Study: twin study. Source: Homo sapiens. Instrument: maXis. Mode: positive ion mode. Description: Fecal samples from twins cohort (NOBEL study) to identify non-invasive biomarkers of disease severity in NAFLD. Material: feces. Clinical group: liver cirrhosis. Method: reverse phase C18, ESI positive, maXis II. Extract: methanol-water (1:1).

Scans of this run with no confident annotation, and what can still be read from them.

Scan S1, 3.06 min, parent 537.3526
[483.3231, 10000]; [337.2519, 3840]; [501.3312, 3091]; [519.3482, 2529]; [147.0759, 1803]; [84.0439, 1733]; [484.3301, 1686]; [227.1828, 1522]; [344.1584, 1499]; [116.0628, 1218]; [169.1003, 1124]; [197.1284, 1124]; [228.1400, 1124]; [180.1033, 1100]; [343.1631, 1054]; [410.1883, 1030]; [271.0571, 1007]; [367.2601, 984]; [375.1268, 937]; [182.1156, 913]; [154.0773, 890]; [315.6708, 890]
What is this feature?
Likely formula C29H48N2O7 ([M+H]+, ion C29H49N2O7+).

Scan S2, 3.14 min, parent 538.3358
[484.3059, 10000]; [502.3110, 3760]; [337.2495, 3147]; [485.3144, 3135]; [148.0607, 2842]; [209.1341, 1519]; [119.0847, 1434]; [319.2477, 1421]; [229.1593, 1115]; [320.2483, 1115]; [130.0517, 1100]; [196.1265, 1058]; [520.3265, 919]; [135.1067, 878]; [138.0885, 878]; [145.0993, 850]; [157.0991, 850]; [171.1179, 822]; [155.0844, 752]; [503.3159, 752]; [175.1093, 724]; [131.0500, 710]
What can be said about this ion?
Likely formula C29H47NO8 ([M+H]+, ion C29H48NO8+).

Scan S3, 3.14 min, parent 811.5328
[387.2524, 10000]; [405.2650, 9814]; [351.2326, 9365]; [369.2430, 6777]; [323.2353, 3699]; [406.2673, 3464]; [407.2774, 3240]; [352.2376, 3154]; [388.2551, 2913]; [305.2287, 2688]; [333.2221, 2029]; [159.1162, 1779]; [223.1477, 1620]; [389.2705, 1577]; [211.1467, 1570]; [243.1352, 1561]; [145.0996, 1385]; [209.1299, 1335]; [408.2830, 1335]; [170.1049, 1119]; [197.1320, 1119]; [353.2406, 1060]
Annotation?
Small ions: 159.1162 C12H15+.

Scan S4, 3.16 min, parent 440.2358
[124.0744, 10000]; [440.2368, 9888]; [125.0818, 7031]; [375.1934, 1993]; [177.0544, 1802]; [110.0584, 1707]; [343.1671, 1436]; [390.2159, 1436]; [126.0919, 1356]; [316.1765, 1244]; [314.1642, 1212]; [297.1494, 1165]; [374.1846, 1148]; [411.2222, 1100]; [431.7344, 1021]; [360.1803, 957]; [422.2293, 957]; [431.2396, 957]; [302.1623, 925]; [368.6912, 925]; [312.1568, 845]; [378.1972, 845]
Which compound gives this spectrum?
Small ions: 125.0818 C5H9N4+.

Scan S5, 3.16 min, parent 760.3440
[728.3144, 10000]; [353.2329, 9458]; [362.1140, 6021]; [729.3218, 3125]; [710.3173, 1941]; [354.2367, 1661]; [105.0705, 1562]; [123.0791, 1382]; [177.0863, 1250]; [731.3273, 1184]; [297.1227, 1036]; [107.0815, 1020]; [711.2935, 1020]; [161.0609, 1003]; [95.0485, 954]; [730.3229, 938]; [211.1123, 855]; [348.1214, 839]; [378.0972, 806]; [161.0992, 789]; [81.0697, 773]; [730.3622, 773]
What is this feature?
Precursor loses CH4O to 728.3144. Small ions: 107.0815 C3H11N2O2+, 95.0485 C6H7O+, 81.0697 C6H9+.

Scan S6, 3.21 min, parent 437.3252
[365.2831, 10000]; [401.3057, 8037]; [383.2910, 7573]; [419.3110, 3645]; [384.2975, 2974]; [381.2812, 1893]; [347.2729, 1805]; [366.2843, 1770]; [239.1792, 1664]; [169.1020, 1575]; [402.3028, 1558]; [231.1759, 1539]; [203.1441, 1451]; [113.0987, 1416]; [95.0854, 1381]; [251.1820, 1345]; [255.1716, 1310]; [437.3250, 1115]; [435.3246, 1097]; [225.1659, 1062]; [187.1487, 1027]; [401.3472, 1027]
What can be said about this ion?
The ion is C26H45O5+.

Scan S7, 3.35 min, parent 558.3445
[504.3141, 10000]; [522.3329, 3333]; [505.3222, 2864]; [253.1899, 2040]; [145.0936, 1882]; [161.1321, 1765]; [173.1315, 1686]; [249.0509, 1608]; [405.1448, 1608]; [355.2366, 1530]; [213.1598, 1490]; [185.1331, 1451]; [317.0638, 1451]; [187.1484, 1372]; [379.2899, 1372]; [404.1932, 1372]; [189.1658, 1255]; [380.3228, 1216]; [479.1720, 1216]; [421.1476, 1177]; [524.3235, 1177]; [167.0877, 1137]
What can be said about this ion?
Best ion formula, uncertain: C29H52NO7S+.

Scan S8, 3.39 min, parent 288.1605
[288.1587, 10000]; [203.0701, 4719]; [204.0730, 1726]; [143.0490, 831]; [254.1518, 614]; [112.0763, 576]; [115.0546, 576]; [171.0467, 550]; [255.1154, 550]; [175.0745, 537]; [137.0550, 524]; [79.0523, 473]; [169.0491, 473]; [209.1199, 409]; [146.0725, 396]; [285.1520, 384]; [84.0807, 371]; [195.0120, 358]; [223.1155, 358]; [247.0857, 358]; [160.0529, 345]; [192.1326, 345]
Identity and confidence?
Small ions: 84.0807 C5H10N+.
